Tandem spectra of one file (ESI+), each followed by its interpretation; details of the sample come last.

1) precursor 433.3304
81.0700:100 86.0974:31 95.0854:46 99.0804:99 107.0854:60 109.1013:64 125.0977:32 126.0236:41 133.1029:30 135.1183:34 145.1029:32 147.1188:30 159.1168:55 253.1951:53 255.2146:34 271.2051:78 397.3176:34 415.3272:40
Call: By mass alone: 159.1168 C12H15+, 109.1013 C8H13+, 107.0854 C8H11+, 95.0854 C7H11+, 86.0974 C5H12N+, 81.0700 C6H9+. No formula scored well. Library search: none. Elutes at 3.3 min.

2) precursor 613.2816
126.0220:45[C2H8NO3S+] 159.1167:7[C12H15+] 199.1482:8[C15H19+] 208.0637:16[C7H14NO4S+] 209.1324:17 213.1637:9[C16H21+] 227.1429:18[C16H19O+] 227.1781:8[C17H23+] 319.2412:25 320.2445:7 337.2517:50 338.2549:14 462.2670:100[C22H40NO9+] 463.2703:32 480.2777:31 481.2811:11 498.2884:17[C23H48NO6S2+] 516.2993:6[C26H46NO7S+ loss of H3NO3S]
Call: Tentatively 3-Sulfocholyltaurine, CC(CCC(=O)NCCS(=O)(=O)O)C1CCC2C3C(O)CC4CC(OS(=O)(=O)O)CCC4(C)C3CC(O)C12C or a related isomer (C26H45NO10S2, [M+NH4]+). Class: Steroids and steroid derivatives. Confidence 0.52. Elutes at 3.2 min.
Possible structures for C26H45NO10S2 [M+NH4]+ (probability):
3-Sulfocholyltaurine, CC(CCC(=O)NCCS(=O)(=O)O)C1CCC2C3C(O)CC4CC(OS(=O)(=O)O)CCC4(C)C3CC(O)C12C (28%)
CC(CCC(=O)NCCS(=O)(=O)O)C1CCC2C3C(OS(=O)(=O)O)CC4CC(O)CCC4(C)C3CC(O)C12C (14%)
CC(CCC(=O)NCCS(=O)(=O)O)C1CCC2C3C(O)CC4CC(O)CCC4(C)C3CC(OS(=O)(=O)O)C12C (in silico) (3%)
not listed (55%)

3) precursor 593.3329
126.0220:11 208.0637:6 285.1586:6[C17H21N2O2+] 335.2364:12[C24H31O+] 343.1648:45[C19H23N2O4+] 344.1717:100[C19H24N2O4+•] 345.1746:26 460.2517:6 468.2487:9[C26H34N3O5+] 469.2547:7 478.2618:10 593.3319:17[precursor]
Call: Ion C33H45N4O6+, likely [M+H]+ of C33H44N4O6; structure open. Class: Tetrapyrroles and derivatives. Confidence 0.71. Elutes at 3.3 min.
Possible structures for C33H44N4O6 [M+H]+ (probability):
CCC1=C(C)C(Cc2[nH]c(C=C3N=C(CC4NC(=O)C(C)C4CC)C(C)=C3CCC(=O)O)c(CCC(=O)O)c2C)NC1=O (in silico) (16%)
not listed (84%)

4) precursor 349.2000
81.0700:49[C6H9+] 95.0854:57[C7H11+] 107.0855:62[C8H11+] 109.1013:49[C8H13+] 121.1012:40[C9H13+] 123.1169:39[C9H15+] 126.0220:100 133.1013:34[C10H13+] 147.0805:31[C10H11O+] 147.1169:35[C11H15+] 149.1325:45[C11H17+] 267.1777:47 269.1890:33[C19H25O+ loss of CH4O4] 285.1884:56 303.1942:42[C19H27O3+ loss of CH2O2] 315.1950:38 331.1946:66 349.2003:52[precursor]
Call: Ion formula probably C20H29O5+. Confidence 0.78. Elutes at 3.3 min.

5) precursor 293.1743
67.0551:33[C5H7+] 81.0699:54[C6H9+] 91.0550:36[C7H7+] 93.0708:34[C7H9+] 95.0855:72[C7H11+] 107.0856:48[C8H11+] 109.1013:49[C8H13+] 121.1026:50 151.1116:67[C10H15O+] 159.1188:29 201.1670:35 223.1203:100 229.1587:74[C16H21O+ loss of CH2O2 + H2O] 232.1223:66 241.1266:41 247.1698:64[C16H23O2+ loss of CH2O2] 275.2039:29 293.1784:45
Call: Ion formula C17H25O4+; adduct and structure open. Confidence 0.99. Elutes at 3.4 min.

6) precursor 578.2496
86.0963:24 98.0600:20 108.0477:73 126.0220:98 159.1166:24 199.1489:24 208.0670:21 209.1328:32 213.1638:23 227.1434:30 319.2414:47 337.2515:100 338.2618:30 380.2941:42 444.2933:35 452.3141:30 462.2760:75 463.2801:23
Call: By mass alone: 159.1166 C12H15+, 86.0963 C5H12N+. No formula scored well. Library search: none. Elutes at 3.4 min.

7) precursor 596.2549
107.0855:10[C8H11+] 126.0220:94[C2H8NO3S+] 159.1167:16[C12H15+] 185.1325:10[C14H17+] 199.1482:18[C15H19+] 208.0637:27[C7H14NO4S+] 209.1324:35[C16H17+] 213.1637:16[C16H21+] 227.1430:28[C16H19O+] 227.1783:13[C17H23+] 241.1947:9[C18H25+] 319.2413:36[C24H31+] 320.2445:11 337.2518:73[C24H33O+] 338.2550:21 462.2672:100[C22H40NO9+] 463.2705:33 480.2774:11[C22H42NO10+]
Call: Tentatively 3-Sulfocholyltaurine, CC(CCC(=O)NCCS(=O)(=O)O)C1CCC2C3C(O)CC4CC(OS(=O)(=O)O)CCC4(C)C3CC(O)C12C or a related isomer (C26H45NO10S2, [M+H]+). Class: Steroids and steroid derivatives. Confidence 0.52. Elutes at 3.2 min.
Possible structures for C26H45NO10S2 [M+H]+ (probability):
3-Sulfocholyltaurine, CC(CCC(=O)NCCS(=O)(=O)O)C1CCC2C3C(O)CC4CC(OS(=O)(=O)O)CCC4(C)C3CC(O)C12C (40%)
CC(CCC(=O)NCCS(=O)(=O)O)C1CCC2C3C(OS(=O)(=O)O)CC4CC(O)CCC4(C)C3CC(O)C12C (13%)
CC(CCC(=O)NCCS(=O)(=O)O)C1CCC2C3C(OS(=O)(=O)O)C(O)C4CC(O)CCC4(C)C3CCC12C (6%)
not listed (41%)

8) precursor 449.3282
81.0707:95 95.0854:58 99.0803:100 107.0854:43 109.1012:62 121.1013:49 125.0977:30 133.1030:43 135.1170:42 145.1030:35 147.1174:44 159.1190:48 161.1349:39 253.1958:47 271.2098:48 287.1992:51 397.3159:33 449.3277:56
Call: By mass alone: 147.1174 C11H15+, 135.1170 C10H15+, 121.1013 C9H13+, 109.1012 C8H13+, 107.0854 C8H11+, 95.0854 C7H11+, 81.0707 C6H9+. No formula scored well. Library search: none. Elutes at 3.4 min.

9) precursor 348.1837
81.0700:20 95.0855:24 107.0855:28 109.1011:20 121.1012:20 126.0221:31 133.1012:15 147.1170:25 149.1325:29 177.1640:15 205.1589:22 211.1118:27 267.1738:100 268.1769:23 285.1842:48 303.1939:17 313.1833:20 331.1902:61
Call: By mass alone: 149.1325 C11H17+, 147.1170 C11H15+, 133.1012 C10H13+, 121.1012 C9H13+, 109.1011 C8H13+, 107.0855 C8H11+, 95.0855 C7H11+, 81.0700 C6H9+. No formula scored well. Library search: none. Elutes at 3.3 min.

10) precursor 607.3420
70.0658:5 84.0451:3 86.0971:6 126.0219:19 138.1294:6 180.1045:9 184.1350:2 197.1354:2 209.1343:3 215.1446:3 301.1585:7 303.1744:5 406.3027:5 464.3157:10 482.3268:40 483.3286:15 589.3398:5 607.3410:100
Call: By mass alone: 86.0971 C5H12N+, 84.0451 C4H6NO+, 70.0658 C4H8N+. No formula scored well. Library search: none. Elutes at 3.3 min.

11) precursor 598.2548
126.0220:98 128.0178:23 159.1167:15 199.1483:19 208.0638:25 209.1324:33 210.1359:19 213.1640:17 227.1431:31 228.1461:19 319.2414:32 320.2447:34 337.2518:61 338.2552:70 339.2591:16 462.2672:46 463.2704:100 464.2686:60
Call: By mass alone: 159.1167 C12H15+. No formula scored well. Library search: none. Elutes at 3.2 min.

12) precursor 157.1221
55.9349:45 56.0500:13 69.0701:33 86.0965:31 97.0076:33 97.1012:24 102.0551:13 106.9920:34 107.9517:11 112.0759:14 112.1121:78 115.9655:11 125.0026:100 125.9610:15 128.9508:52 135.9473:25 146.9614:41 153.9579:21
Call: Losses from the precursor: C2H4O2 to 97.1012. By mass alone: 112.1121 C7H14N+, 97.1012 C7H13+, 86.0965 C5H12N+, 69.0701 C5H9+. No formula scored well. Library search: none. Elutes at 3.2 min.

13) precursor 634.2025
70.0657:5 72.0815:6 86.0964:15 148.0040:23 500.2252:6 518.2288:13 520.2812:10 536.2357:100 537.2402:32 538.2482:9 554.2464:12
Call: Losses from the precursor: SO3 to 554.2464. By mass alone: 86.0964 C5H12N+, 72.0815 C4H10N+, 70.0657 C4H8N+. No formula scored well. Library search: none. Elutes at 3.3 min.

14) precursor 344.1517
69.0701:7[C5H9+] 95.0855:9[C7H11+] 107.0855:7[C8H11+] 109.1012:14[C8H13+] 119.0858:7[C9H11+] 123.1170:8[C9H15+] 126.0220:17[C2H8NO3S+] 135.0805:32[C9H11O+] 147.1172:7[C11H15+] 153.0909:7[C9H13O2+] 163.0754:7[C10H11O2+] 177.1274:100[C12H17O+] 178.1307:15 191.1432:36[C13H19O+] 193.1590:10[C13H21O+] 219.1380:23[C14H19O2+] 221.1534:21[C14H21O2+] 344.1524:30[precursor]
Call: Ion C16H26NO5S+, likely [M+H]+ of C16H25NO5S; structure open. Confidence 0.74. Elutes at 3.2 min.

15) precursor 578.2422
107.0855:13[C8H11+] 119.0872:9 126.0220:100[C2H8NO3S+] 145.1032:10 157.1031:9 159.1188:19 199.1480:16[C15H19+] 208.0636:21[C7H14NO4S+] 209.1325:28[C16H17+] 211.1483:11[C16H19+] 213.1671:17[C13H25S+] 227.1430:26[C16H19O+] 319.2415:33[C24H31+] 320.2503:10 337.2522:67[C24H33O+] 338.2548:17 462.2670:92[C22H40NO9+] 463.2716:33
Call: Tentatively 3-Sulfocholyltaurine, CC(CCC(=O)NCCS(=O)(=O)O)C1CCC2C3C(O)CC4CC(OS(=O)(=O)O)CCC4(C)C3CC(O)C12C or a related isomer (C26H45NO10S2, [M+H-H2O]+). Class: Steroids and steroid derivatives. Confidence 0.52. Elutes at 3.2 min.
Possible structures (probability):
3-Sulfocholyltaurine, CC(CCC(=O)NCCS(=O)(=O)O)C1CCC2C3C(O)CC4CC(OS(=O)(=O)O)CCC4(C)C3CC(O)C12C as [M+H-H2O]+ (20%)
CC(CCC(=O)NCCS(=O)(=O)O)C1CCC2C3C(OS(=O)(=O)O)CC4CC(O)CCC4(C)C3CC(O)C12C as [M+H-H2O]+ (7%)
CC(CCC(=O)NCCS(=O)(=O)O)C1CCC2C3C(O)C=C4CC(OS(=O)(=O)O)CCC4(C)C3CCC12C as [M+H]+ (6%)
not listed (67%)

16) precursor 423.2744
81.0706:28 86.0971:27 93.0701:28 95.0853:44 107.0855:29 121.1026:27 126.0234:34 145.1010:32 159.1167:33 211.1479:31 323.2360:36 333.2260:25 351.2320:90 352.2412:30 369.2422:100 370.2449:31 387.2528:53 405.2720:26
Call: Losses from the precursor: 2 H2O to 387.2528, 3 H2O to 369.2422. By mass alone: 159.1167 C12H15+, 145.1010 C11H13+, 107.0855 C8H11+, 95.0853 C7H11+, 93.0701 C7H9+, 86.0971 C5H12N+, 81.0706 C6H9+. No formula scored well. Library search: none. Elutes at 3.3 min.

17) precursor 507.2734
60.0811:33[C3H10N+] 85.0284:55[C4H5O2+] 93.0698:13[C7H9+] 119.0856:23[C9H11+] 121.1012:9[C9H13+] 123.0803:12[C8H11O+] 126.0219:76[C2H8NO3S+] 137.0961:16[C9H13O+] 144.1018:29[C7H14NO2+] 162.1122:10[C7H16NO3+] 175.1480:22[C13H19+] 185.1325:23[C14H17+] 203.1429:26[C14H19O+] 221.1533:42[C14H21O2+] 381.2743:12[C21H37N2O4+] 382.2579:51[C21H36NO5+] 383.2617:14 507.2735:100[precursor]
Call: Ion C23H43N2O8S+, likely [M+H]+ of C23H42N2O8S; structure open. Confidence 0.78. Elutes at 3.2 min.
Possible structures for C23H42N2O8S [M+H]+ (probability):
C[N+](C)(C)CC(CC(=O)[O-])OC(=O)CCCCCCCC=CCCCC(=O)NCCS(=O)(=O)O (in silico) (11%)
not listed (89%)

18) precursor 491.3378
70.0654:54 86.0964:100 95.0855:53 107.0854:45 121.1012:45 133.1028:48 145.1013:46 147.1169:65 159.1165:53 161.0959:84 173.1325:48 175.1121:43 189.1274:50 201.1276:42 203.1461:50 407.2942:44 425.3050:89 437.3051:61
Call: Losses from the precursor: 3 H2O to 437.3051. By mass alone: 173.1325 C13H17+, 159.1165 C12H15+, 147.1169 C11H15+, 145.1013 C11H13+, 121.1012 C9H13+, 107.0854 C8H11+, 95.0855 C7H11+, 86.0964 C5H12N+, 70.0654 C4H8N+. No formula scored well. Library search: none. Elutes at 3.2 min.

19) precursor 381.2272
81.0699:6[C6H9+] 91.0541:5[C7H7+] 95.0854:6[C7H11+] 105.0698:15[C8H9+] 119.0855:8[C9H11+] 147.1168:42[C11H15+] 148.1201:7 157.1010:5[C12H13+] 175.1117:100[C12H15O+] 176.1150:14 193.1224:86[C12H17O2+] 194.1259:12 228.0474:21 327.1946:6[C21H27O3+ loss of 3 H2O] 345.2055:50[C21H29O4+ loss of 2 H2O] 346.2086:12 363.2162:66[C21H31O5+ loss of H2O] 364.2192:17
Call: Ion C21H33O6+, likely [M+H]+ of C21H32O6; structure open. Confidence 0.75. Elutes at 3.2 min.

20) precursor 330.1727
81.0700:31[C6H9+] 93.0699:30[C7H9+] 95.0855:50[C7H11+] 107.0855:100[C8H11+] 109.1012:37[C8H13+] 121.1012:55[C9H13+] 126.0220:39[C2H8NO3S+] 145.1012:25[C11H13+] 147.0805:68[C10H11O+] 149.1325:92[C11H17+] 161.0960:24[C11H13O+] 163.1116:24[C11H15O+] 177.1639:29[C13H21+] 187.1483:35[C14H19+] 205.1588:77[C14H21O+] 267.1739:50 285.1841:25 313.1790:35
Call: Ion formula probably C16H28NO4S+. A better scan would help confirm this. Confidence 0.69. Elutes at 3.2 min.

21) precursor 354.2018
69.0702:18[C5H9+] 70.0654:18[C4H8N+] 81.0699:18[C6H9+] 86.0964:24[C5H12N+] 93.0696:19[C7H9+] 95.0864:19[C7H11+] 107.0857:17[C8H11+] 109.1016:15[C8H13+] 116.0706:81[C5H10NO2+] 135.1169:14[C10H15+] 145.1013:21[C11H13+] 147.1170:15[C11H15+] 157.1001:14[C12H13+] 159.1169:19[C12H15+] 211.1444:100[C11H19N2O2+] 231.1371:17[C15H19O2+] 274.1793:45 312.1944:42
Call: Ion C17H28N3O5+, likely [M+H]+ of C17H27N3O5; structure open. Confidence 0.71. Elutes at 3.4 min.

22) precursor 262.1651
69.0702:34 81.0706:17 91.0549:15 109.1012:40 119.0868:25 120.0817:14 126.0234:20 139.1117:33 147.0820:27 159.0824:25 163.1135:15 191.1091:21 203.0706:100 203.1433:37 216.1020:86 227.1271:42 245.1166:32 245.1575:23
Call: Ion formula C12H24NO5+; adduct and structure open. A better scan would help confirm this. Much of the strong signal is not assigned to this ion. Elutes at 3.2 min.

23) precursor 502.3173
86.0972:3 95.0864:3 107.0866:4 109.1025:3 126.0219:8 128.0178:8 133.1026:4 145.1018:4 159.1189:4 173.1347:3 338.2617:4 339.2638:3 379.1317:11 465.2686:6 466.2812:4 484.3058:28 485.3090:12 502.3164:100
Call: Ion formula probably C29H44NO6+. A better scan would help confirm this. Elutes at 3.3 min.

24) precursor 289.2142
81.0699:34[C6H9+] 93.0699:23[C7H9+] 95.0864:36[C7H11+] 105.0699:30[C8H9+] 119.0858:27[C9H11+] 123.1169:21[C9H15+] 126.0222:27 133.1012:21[C10H13+] 145.1013:25[C11H13+] 147.1169:46[C11H15+] 159.1168:23[C12H15+] 165.0908:46[C10H13O2+] 166.0860:100 189.1276:58[C13H17O+] 201.1278:33[C14H17O+ loss of C5H12O] 207.1384:28[C13H19O2+ loss of C6H10] 253.1946:21[C19H25+ loss of 2 H2O] 271.2092:32
Call: Ion formula probably C19H29O2+. A better scan would help confirm this. Confidence 0.71. Elutes at 3.4 min.

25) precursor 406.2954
81.0700:7[C6H9+] 95.0855:10[C7H11+] 107.0867:6[C8H11+] 121.1012:8[C9H13+] 126.0222:6 133.1012:6[C10H13+] 135.1169:7[C10H15+] 145.1015:6[C11H13+] 147.1168:7[C11H15+] 157.1032:8 159.1188:8 169.0882:9[C12H11N+•] 335.2368:8[C24H31O+ loss of H9NO3] 353.2471:19[C24H33O2+ loss of 2 H2O + NH3] 371.2655:11 388.2850:34[C24H38NO3+ loss of H2O] 389.2816:9 406.2951:100[precursor]
Call: Ion formula C24H40NO4+; adduct and structure open. Class: Steroids and steroid derivatives. A better scan would help confirm this. Confidence 0.96. Elutes at 3.2 min.
Possible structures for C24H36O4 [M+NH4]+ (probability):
3,6-Diketocholanic acid, CC(CCC(=O)O)C1CCC2C3CC(=O)C4CC(=O)CCC4(C)C3CCC12C (8%)
3,7-Diketocholanic acid, CC(CCC(=O)O)C1CCC2C3C(=O)CC4CC(=O)CCC4(C)C3CCC12C (4%)
CC(CCC(=O)O)C1CCC2C3CCC4CC(=O)C(=O)CC4(C)C3CCC12C (3%)
not listed (85%)

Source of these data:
Species: Mus musculus
Acquired on: Q-Exactive
Preparation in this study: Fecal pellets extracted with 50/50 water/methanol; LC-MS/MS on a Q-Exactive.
This injection: time: collection 6; medium: high-fat diet; material: feces; treatment: room air control; extract: 50/50 water/methanol; cage: 12; dose: 4 weeks; genotype: LDLR knockout; setting: On counter; latitude and longitude as deposited: 32.84 N, 117.26 W
Dataset: Mouse Fecal Metabolites
